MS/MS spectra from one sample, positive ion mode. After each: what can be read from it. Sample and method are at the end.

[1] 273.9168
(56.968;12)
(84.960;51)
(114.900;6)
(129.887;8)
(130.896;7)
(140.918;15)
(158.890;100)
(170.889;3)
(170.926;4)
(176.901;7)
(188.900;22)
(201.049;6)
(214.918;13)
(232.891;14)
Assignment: Likely inorganic or metal-containing ion. Eluted at 2404 s.

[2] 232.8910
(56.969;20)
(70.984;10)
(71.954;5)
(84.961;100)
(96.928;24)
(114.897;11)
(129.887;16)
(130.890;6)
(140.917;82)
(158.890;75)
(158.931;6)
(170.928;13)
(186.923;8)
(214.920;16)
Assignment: Likely inorganic or metal-containing ion. Eluted at 2405 s.

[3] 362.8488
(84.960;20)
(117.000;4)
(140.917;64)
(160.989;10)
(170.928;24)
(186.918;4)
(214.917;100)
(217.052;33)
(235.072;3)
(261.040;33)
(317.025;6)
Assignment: Likely inorganic or metal-containing ion. Eluted at 2405 s.

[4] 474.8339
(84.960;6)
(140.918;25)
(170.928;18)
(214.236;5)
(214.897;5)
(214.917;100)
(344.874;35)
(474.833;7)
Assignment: Likely inorganic or metal-containing ion. Eluted at 2405 s.

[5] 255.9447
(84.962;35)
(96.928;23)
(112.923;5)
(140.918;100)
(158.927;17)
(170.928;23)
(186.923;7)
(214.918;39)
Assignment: Likely inorganic or metal-containing ion. Eluted at 2406 s.

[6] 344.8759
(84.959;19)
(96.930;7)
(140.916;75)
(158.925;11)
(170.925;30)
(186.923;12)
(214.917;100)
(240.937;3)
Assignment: Likely inorganic or metal-containing ion. Eluted at 2406 s.

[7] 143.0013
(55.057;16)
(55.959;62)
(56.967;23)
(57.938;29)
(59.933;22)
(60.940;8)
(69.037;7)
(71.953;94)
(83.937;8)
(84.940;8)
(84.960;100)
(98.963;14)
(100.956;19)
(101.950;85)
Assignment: Likely inorganic or metal-containing ion. Eluted at 2407 s.

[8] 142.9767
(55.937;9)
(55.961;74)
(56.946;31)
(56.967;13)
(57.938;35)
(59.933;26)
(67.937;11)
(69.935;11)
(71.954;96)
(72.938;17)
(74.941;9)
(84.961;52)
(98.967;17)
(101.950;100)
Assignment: Likely inorganic or metal-containing ion. Eluted at 2409 s.

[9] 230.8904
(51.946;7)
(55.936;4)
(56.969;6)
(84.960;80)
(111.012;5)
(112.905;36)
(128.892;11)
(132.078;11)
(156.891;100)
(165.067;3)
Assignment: Likely inorganic or metal-containing ion. Eluted at 2409 s.

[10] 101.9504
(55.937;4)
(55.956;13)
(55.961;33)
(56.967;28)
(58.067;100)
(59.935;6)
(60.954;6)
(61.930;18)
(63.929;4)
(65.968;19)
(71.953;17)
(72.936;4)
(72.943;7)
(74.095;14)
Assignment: Likely inorganic or metal-containing ion. Eluted at 2409 s.

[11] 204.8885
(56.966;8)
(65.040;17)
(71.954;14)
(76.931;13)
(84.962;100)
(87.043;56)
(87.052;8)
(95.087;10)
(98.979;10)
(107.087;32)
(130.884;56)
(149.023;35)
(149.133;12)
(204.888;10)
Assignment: Likely inorganic or metal-containing ion. Eluted at 2410 s.

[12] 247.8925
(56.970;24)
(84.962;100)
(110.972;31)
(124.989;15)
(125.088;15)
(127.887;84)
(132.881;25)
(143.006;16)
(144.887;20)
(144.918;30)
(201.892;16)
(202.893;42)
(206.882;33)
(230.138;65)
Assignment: Likely inorganic or metal-containing ion. A better scan would help confirm this. Eluted at 2410 s.

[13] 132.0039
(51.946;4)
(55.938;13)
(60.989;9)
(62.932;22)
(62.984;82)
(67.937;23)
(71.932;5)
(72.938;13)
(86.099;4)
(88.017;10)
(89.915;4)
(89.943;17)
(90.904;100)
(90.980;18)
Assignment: Likely inorganic or metal-containing ion. Eluted at 2410 s.

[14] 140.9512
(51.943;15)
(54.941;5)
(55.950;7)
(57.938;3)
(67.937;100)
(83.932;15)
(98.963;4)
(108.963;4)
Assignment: Likely inorganic or metal-containing ion. Eluted at 2411 s.

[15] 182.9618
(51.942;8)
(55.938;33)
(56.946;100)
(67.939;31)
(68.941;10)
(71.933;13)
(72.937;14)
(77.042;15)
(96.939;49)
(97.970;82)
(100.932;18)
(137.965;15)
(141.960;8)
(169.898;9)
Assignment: Likely inorganic or metal-containing ion. Eluted at 2411 s.

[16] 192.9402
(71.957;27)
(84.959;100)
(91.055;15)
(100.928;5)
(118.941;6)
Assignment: Likely inorganic or metal-containing ion. A better scan would help confirm this. Eluted at 2411 s.

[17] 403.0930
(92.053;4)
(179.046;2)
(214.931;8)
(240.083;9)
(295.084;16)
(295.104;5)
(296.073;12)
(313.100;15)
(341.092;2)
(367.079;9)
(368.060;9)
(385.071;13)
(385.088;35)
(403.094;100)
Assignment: Best ion formula, uncertain: C22H15N2O6+. Eluted at 2411 s.

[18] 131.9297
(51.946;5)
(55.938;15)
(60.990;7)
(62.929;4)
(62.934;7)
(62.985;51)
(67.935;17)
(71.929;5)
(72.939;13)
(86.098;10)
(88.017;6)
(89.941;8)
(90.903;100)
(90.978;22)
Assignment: Likely inorganic or metal-containing ion. Eluted at 2411 s.

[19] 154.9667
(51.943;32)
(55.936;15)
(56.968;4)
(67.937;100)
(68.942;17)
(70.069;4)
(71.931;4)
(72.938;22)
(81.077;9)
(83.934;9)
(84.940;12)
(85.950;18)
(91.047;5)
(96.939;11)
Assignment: Likely inorganic or metal-containing ion. Eluted at 2412 s.

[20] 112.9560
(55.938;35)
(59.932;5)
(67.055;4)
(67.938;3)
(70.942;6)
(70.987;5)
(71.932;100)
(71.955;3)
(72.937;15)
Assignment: Likely inorganic or metal-containing ion. Eluted at 2413 s.

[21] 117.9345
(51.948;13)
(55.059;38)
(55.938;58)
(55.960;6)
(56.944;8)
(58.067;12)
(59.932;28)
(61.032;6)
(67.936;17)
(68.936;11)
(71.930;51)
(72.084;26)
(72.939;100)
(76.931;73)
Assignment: Likely inorganic or metal-containing ion. Eluted at 2414 s.

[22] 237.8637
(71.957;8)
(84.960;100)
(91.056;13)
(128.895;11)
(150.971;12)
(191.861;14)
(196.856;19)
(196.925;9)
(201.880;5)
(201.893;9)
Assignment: Likely inorganic or metal-containing ion. Eluted at 2414 s.

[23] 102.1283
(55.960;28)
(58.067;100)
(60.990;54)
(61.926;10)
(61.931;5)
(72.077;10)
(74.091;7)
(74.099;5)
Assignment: Ion formula C6H16N+; adduct and structure open. A better scan would help confirm this. Some main peaks are unassigned, so the spectrum may be mixed. Eluted at 2414 s.

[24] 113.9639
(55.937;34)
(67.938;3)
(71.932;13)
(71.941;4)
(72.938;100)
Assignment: Likely inorganic or metal-containing ion. Eluted at 2415 s.

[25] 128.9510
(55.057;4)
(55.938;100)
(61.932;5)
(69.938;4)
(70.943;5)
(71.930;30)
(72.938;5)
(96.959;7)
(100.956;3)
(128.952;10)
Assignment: Likely inorganic or metal-containing ion. Eluted at 2415 s.

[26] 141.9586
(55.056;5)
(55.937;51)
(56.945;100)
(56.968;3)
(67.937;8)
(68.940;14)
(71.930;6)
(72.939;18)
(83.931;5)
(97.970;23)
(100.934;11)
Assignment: Likely inorganic or metal-containing ion. Eluted at 2415 s.

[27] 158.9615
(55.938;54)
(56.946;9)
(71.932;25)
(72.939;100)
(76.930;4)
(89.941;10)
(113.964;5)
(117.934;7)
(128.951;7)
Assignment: Likely inorganic or metal-containing ion. Eluted at 2415 s.

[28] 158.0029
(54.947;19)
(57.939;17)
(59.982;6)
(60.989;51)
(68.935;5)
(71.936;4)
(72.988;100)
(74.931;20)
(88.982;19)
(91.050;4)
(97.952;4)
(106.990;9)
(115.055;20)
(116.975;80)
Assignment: Likely inorganic or metal-containing ion. Eluted at 2416 s.

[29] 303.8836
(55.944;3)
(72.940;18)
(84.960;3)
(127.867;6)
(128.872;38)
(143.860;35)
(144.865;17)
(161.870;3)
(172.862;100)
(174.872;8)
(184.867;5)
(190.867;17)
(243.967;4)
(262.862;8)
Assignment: Likely inorganic or metal-containing ion. Eluted at 2416 s.

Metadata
Source given for the study: vinegar
MS platform: Agilent 5977B,  TripleTOF5600
Material: commercial vinegar
Data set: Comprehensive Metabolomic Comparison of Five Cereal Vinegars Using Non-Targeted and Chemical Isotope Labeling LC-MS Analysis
Keywords: GC-MS, LC-MS
